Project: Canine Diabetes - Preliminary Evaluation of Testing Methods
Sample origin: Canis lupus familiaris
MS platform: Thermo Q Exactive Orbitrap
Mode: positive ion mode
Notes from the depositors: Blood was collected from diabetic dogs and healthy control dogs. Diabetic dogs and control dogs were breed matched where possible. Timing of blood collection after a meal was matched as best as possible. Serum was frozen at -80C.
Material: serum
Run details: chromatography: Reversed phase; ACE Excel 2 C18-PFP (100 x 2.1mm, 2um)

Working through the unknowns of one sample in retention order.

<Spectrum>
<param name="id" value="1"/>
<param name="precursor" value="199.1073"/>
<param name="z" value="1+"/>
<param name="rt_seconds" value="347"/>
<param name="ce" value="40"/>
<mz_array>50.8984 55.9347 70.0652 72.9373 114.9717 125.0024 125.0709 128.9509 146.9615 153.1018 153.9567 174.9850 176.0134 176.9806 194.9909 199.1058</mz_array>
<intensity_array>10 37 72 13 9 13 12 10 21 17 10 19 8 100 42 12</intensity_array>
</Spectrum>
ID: Composition C9H15N2O3+; not identified further. Some main peaks are unassigned, so the spectrum may be mixed.

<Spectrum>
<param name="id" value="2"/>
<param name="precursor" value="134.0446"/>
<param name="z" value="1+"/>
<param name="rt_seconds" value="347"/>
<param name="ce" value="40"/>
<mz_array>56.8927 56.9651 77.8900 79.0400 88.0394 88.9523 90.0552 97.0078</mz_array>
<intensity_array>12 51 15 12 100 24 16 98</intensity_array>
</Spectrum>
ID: [M+H]+ of C4H7NO4; a weak lead is Aspartic acid, NC(CC(=O)O)C(=O)O or something close to it. Some main peaks are unassigned, so the spectrum may be mixed.

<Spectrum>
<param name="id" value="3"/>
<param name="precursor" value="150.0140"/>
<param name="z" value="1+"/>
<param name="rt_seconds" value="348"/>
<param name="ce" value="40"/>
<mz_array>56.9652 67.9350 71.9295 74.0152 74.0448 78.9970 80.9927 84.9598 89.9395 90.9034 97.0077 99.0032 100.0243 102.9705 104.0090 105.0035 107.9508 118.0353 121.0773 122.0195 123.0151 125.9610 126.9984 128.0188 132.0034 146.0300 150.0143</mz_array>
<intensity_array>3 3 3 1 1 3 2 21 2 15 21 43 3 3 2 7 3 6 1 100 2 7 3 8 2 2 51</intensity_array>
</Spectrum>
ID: Reads as inorganic or metal-containing ion. A better scan would help confirm this. Estimated probability 0.78.

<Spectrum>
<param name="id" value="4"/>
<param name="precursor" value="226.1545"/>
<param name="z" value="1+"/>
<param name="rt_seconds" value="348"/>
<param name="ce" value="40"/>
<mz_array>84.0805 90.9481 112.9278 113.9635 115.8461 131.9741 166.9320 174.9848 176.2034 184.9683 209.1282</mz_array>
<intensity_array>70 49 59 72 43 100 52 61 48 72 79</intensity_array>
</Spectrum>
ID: Ion formula probably C11H20N3O2+. Some main peaks are unassigned, so the spectrum may be mixed.

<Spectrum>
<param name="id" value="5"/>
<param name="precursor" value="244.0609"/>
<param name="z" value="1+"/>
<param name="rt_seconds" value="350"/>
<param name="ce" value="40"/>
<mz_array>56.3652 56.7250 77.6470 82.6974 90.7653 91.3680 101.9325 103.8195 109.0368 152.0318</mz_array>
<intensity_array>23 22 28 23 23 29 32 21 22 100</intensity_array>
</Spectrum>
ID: Composition C8H15NNaO4S+; not identified further. Another ion of the same compound would help confirm this. Some main peaks are unassigned, so the spectrum may be mixed.

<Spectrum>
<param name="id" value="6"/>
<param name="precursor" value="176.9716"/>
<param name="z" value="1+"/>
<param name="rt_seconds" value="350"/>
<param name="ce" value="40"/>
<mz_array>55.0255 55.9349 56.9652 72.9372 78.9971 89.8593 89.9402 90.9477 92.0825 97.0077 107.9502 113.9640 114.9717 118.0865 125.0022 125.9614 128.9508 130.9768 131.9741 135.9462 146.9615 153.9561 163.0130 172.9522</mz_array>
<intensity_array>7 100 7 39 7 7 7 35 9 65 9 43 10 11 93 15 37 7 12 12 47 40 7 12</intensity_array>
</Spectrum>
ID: Reads as inorganic or metal-containing ion. Estimated probability 0.80.

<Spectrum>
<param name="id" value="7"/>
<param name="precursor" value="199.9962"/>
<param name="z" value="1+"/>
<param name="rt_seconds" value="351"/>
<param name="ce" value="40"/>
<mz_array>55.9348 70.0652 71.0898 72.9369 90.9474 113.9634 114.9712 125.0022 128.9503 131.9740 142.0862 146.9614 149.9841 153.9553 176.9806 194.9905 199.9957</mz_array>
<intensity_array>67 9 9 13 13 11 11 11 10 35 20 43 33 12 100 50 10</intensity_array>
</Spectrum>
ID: Reads as inorganic or metal-containing ion. Estimated probability 0.80. The spectrum may be mixed.

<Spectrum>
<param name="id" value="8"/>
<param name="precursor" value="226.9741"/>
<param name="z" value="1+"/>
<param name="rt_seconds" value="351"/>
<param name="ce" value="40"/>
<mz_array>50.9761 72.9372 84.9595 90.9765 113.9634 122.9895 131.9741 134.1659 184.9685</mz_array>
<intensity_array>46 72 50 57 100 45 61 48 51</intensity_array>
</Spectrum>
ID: Reads as inorganic or metal-containing ion. Estimated probability 0.80.

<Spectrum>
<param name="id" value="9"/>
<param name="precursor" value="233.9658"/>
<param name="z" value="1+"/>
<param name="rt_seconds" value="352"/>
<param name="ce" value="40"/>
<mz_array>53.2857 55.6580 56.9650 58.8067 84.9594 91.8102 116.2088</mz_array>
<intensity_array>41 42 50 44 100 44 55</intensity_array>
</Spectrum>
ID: Reads as inorganic or metal-containing ion. A better scan would help confirm this. Estimated probability 0.78.

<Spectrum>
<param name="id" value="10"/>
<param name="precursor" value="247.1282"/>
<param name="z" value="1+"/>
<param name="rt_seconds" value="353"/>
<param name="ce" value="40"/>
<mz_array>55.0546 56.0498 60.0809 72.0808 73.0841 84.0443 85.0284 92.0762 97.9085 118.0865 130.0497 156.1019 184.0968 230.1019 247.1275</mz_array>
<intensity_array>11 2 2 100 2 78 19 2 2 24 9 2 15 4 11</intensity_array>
<assignment>"C4H7+" "" "" "C4H10N+ valine immonium" "" "C4H6NO+" "C4H5O2+" "" "" "C5H12NO2+" "C5H8NO3+" "" "C9H14NO3+ (CH5NO2 lost)" "" "precursor"</assignment>
</Spectrum>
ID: Likely gamma-glutamylvaline, CC(C)C(NC(=O)CCC(N)C(=O)O)C(=O)O (C10H18N2O5, [M+H]+). Likely class: Carboxylic acids and derivatives. Estimated probability 0.70.
Structure candidates for C10H18N2O5 [M+H]+, most likely first: gamma-glutamylvaline, CC(C)C(NC(=O)CCC(N)C(=O)O)C(=O)O (0.70); 2-amino-5-[[(1S)-1-carboxybutyl]amino]-5-oxopentanoic acid, CCCC(NC(=O)CCC(N)C(=O)O)C(=O)O (0.04); not listed (0.26)

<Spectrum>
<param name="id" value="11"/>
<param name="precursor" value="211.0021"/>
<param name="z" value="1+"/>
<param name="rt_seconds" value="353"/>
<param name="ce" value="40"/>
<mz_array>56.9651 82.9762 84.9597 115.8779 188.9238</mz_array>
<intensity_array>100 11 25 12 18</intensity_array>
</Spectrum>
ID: Reads as inorganic or metal-containing ion. Estimated probability 0.80.

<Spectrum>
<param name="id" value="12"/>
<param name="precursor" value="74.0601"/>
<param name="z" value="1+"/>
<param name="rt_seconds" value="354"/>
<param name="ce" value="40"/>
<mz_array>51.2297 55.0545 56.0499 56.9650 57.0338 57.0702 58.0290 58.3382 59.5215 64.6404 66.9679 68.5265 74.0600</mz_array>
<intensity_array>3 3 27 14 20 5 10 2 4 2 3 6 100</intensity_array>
<assignment>"" "" "C3H6N+ (H2O lost)" "" "C3H5O+ (NH3 lost)" "" "C2H4NO+ (CH4 lost)" "" "" "" "" "" "precursor"</assignment>
</Spectrum>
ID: C3H8NO+; most likely C3H7NO as [M+H]+. No structure assigned. Estimated probability 0.97.
Structure candidates for C3H7NO [M+H]+, most likely first: Aminoacetone, CC(=O)CN (0.43); Propanamide, CCC(N)=O (0.04); 3-Aminopropanal, NCCC=O (0.03); not listed (0.50)

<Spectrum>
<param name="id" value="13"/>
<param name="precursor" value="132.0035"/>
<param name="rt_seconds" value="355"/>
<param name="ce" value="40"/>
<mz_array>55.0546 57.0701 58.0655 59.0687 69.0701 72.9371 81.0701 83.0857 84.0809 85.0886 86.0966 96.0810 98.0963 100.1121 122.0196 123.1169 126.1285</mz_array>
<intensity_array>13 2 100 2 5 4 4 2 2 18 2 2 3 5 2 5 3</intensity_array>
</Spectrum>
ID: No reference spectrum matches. No formula scored well. The spectrum may be mixed.

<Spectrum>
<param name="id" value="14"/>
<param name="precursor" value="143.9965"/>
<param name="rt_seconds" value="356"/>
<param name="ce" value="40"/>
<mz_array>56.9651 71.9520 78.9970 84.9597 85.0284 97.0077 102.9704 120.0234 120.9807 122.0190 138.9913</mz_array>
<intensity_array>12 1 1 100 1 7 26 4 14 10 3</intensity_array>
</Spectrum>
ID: Probably not a sample metabolite as such: calcium adduct ion, CaC4H5N2Na+. Estimated probability 0.80.

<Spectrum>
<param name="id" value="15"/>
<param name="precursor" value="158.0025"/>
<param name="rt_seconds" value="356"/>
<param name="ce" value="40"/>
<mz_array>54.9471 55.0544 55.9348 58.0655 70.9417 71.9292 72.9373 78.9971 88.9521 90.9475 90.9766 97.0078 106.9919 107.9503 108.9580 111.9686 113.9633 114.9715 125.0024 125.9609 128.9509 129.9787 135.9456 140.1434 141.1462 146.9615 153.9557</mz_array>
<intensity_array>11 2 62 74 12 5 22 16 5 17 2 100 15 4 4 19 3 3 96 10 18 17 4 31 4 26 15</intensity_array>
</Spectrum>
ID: Reads as inorganic or metal-containing ion. A better scan would help confirm this. Estimated probability 0.78.

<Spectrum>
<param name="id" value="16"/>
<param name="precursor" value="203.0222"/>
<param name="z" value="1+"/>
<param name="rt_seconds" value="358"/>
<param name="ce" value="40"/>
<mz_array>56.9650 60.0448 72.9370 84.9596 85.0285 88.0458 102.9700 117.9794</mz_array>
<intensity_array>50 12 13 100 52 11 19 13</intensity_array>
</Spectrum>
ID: Reads as inorganic or metal-containing ion. Estimated probability 0.80.
